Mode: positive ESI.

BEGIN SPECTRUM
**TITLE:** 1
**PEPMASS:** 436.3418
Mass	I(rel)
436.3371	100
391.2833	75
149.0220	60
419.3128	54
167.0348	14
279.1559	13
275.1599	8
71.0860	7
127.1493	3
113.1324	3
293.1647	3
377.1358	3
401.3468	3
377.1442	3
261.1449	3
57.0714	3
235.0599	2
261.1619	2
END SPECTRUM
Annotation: Mass differences fit C2H7N to 391.2833. Small ions: 71.0860 C5H11+. RT = 297 s

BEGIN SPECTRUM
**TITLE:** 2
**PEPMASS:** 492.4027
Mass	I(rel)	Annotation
102.1286	100	C6H16N+
492.4068	69	precursor
391.2744	4
60.0855	3
149.0247	2
101.1104	2
END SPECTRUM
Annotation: Best ion formula, uncertain: C30H54NO4+. This scan alone may not settle the call. Confidence 0.72. RT = 298 s

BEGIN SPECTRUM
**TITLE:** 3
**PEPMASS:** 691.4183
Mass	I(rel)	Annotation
413.2664	100
691.4127	46	precursor
301.1397	34	C16H22NaO4+
184.0720	9
END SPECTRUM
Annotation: Likely formula C40H60O8 ([M+Na]+, ion C40H60NaO8+). Confidence 0.75. RT = 298 s

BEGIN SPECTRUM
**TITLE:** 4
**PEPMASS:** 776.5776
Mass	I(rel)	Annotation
184.0726	100	C5H15NO4P+
741.5988	13
759.5482	7
185.0757	6
716.3856	5
774.0647	5
716.4725	4
END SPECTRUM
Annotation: A weak lead: PC O-34:2;O2, C42H82NO9P, [M+H]+. Confidence 0.61. RT = 301 s

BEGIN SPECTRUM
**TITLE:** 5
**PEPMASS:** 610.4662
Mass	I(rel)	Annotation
431.3867	100	C29H51O2+
610.4690	62	precursor
165.0894	21
593.4541	9
593.4278	9
550.3245	5
355.0615	4
221.0775	2
END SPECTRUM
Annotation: Likely formula C35H60O7 ([M+NH4]+, ion C35H64NO7+). This scan alone may not settle the call. Confidence 0.78. RT = 302 s.
Structure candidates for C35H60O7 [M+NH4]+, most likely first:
  Cc1c(C)c2c(c(C)c1OC1OC(CO)C(O)C(O)C1O)CCC(C)(CCCC(C)CCCC(C)CCCC(C)C)O2, p=0.33
  Cc1c(C)c2c(c(C)c1OC1OC(C(O)CO)C(O)C1O)CCC(C)(CCCC(C)CCCC(C)CCCC(C)C)O2, p=0.03
  something else, p=0.64

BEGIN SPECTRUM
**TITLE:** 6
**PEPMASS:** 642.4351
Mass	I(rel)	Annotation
625.4078	100	C38H57O7+ (loss of NH3)
642.4359	74	precursor
601.4357	10	C36H59NO6+•
105.0695	9	C8H9+
505.3500	8	C30H49O6+
385.2936	6	C22H41O5+
END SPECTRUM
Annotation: Best ion formula, uncertain: C38H60NO7+. Confidence 0.51. RT = 303 s.
Structure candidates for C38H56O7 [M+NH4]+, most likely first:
  CCCCCCCCCCCCCCCC(=O)OCC(O)C1OC(c2ccc(C)cc2)OC2COC(c3ccc(C)cc3)OC21 (in silico), p=0.10
  something else, p=0.90

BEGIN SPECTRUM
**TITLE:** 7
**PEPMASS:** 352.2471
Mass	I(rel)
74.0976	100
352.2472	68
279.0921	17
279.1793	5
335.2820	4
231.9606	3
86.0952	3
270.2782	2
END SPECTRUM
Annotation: Composition C20H34NO4+; not identified further. This scan alone may not settle the call. RT = 304 s

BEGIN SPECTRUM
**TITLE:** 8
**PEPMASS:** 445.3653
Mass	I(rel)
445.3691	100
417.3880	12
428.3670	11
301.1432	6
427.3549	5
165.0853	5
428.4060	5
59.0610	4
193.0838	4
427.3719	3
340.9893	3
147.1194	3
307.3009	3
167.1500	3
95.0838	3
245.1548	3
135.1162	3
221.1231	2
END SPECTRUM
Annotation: Composition C29H49O3+; not identified further. This scan alone may not settle the call. RT = 307 s

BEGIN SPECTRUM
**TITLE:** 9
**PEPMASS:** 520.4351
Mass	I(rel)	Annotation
520.4363	100	precursor
88.1126	60	C5H14N+
503.3264	21
503.2895	11
240.2416	7
102.1302	6
447.2744	5
377.0831	5
368.2878	5
184.0748	4	C12H10NO+
386.3044	4
239.2418	3
129.0516	3
503.2375	3
502.3514	3
129.1064	2
133.0838	2
177.1226	2
END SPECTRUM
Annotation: Best ion formula, uncertain: C32H58NO4+. This scan alone may not settle the call. Confidence 0.74. RT = 308 s

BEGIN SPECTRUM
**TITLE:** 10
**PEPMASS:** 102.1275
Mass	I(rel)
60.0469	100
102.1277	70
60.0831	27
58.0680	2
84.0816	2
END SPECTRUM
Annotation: Best ion formula, uncertain: C6H16N+. Some main peaks are unassigned, so the spectrum may be mixed. RT = 309 s

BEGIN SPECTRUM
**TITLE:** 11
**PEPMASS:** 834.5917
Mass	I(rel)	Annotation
834.5878	100	precursor
816.5828	48	C44H82NO12+ (loss of H2O)
492.4757	40	C32H62NO2+
774.5151	8	C41H74O13+•
510.4860	8	C32H64NO3+
236.2352	7
474.4665	5	C32H60NO+
264.2686	3	C18H34N+
654.5233	2
184.0707	2
462.4692	2
698.5416	1
672.5320	1
END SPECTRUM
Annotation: A weak lead: Hex2Cer 32:1;O2, C44H83NO13, [M+H]+. Confidence 0.57. RT = 316 s

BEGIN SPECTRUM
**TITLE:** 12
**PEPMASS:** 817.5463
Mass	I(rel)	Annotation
817.5470	100	precursor
564.3423	67	C33H46N3O5+
219.1740	64	C15H23O+
782.5092	35	C48H68N3O6+ (loss of H2O + NH3)
688.3942	30	C40H54N3O7+
632.3303	23	C36H46N3O7+
744.4570	18	C44H62N3O7+ (loss of C4H11N)
346.1755	18	C18H24N3O4+
217.1581	14	C15H21O+
260.1632	5
163.1103	2
508.2807	2
179.1061	2
576.2697	2
END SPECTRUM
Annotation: Likely formula C48H69N3O7 ([M+NH4]+, ion C48H73N4O7+). Likely class: Benzene and substituted derivatives. Confidence 0.74. RT = 319 s.
Structure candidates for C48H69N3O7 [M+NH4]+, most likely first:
  CC(C)(C)c1cc(Cn2c(=O)n(Cc3cc(C(C)(C)C)c(O)c(C(C)(C)C)c3)c(=O)n(C(O)c3cc(C(C)(C)C)c(O)c(C(C)(C)C)c3)c2=O)cc(C(C)(C)C)c1O (in silico), p=0.12
  CC(C)(C)c1cc(Cn2c(=O)n(Cc3cc(C(C)(C)C)c(O)c(C(C)(C)C)c3)c(=O)n(Cc3cc(C(C)(C)C)c(O)c(C(C)(C)CO)c3)c2=O)cc(C(C)(C)C)c1O (in silico), p=0.04
  something else, p=0.84

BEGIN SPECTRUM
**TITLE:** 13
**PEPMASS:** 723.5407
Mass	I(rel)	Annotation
723.5380	100	precursor
664.4654	34	C36H68NNaO6P+ (loss of C3H9N)
540.4731	19	C34H63NNaO2+
721.2339	1
146.9811	1
500.4822	1
END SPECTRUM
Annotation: A weak lead: SM 34:2;O2, C39H77N2O6P, [M+Na]+. Confidence 0.55. RT = 320 s

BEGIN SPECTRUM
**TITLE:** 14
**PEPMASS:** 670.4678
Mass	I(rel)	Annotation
653.4379	100	C40H61O7+ (loss of NH3)
670.4653	48	precursor
119.0856	20	C9H11+
519.3684	5	C31H51O6+
533.3514	3
385.2940	3
END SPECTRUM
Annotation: Likely formula C40H60O7 ([M+NH4]+, ion C40H64NO7+). Confidence 0.79. RT = 325 s.
Structure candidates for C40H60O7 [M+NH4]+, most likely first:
  CCCCCCCCCCCCCCCCCC(=O)OCC(O)C1OC(c2ccc(C)cc2)OC2COC(c3ccc(C)cc3)OC21, p=0.30
  CCCCCCCCCCCCCCCCCC(=O)OCC(O)C1OC(c2ccc(C)c(C)c2)OC2COC(c3ccccc3)OC21 (in silico), p=0.03
  CCCCCCCCCCCCCCCC(=O)OCC(O)C1OC(c2ccc(CC)cc2)OC2COC(c3ccc(CC)cc3)OC21 (in silico), p=0.03
  something else, p=0.64

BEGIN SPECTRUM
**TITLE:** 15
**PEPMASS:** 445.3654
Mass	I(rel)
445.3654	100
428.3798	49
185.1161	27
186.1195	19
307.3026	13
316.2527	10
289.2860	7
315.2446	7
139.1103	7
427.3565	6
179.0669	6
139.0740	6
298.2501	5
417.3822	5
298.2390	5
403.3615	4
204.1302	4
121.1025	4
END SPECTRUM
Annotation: Best ion formula, uncertain: C29H49O3+. This spectrum alone may not be enough to confirm it. RT = 332 s

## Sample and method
Organism or sample type: Homo sapiens
Study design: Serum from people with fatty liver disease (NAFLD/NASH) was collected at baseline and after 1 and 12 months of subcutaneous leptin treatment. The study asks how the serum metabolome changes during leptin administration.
This injection: clinical group: fatty liver disease (NAFLD); material: serum; method: positive mode QTOF; time: 1 month; treatment: subcutaneous leptin
Study: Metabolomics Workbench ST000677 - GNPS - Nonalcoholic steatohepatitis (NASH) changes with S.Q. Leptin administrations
Keywords: Metabolomics Workbench, ST000677, MS analysis
MassIVE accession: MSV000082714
